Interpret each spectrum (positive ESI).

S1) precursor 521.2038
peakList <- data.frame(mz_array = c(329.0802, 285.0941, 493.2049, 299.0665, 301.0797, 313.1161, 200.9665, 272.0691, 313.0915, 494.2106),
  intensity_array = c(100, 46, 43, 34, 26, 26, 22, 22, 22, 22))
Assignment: Mass differences fit CO to 493.2049. It comes off at 186 s.

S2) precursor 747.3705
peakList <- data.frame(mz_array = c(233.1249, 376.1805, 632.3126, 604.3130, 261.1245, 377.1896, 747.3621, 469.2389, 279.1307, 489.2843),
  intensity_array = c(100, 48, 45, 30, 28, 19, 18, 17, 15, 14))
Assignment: Not annotated. It comes off at 328 s.

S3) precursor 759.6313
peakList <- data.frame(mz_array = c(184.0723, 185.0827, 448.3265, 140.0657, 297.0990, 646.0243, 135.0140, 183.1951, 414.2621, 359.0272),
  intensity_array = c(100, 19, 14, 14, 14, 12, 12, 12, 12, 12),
  ann = c("C5H15NO4P+", NA, NA, NA, NA, NA, NA, NA, NA, NA))
Assignment: A weak lead: SM 38:1;O2, C43H87N2O6P, [M+H]+. This scan alone may not settle the call. It comes off at 656 s.

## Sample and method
Source given for the study: mixed oral bacterial isolates
Acquired on: maXis
Preparation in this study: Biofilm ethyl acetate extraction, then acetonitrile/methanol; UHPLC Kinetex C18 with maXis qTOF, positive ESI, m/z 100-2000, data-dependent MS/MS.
Material: biofilm extract
Medium: SHI medium with sucrose
Project: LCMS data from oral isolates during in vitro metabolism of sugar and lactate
Keywords: oral bacteria
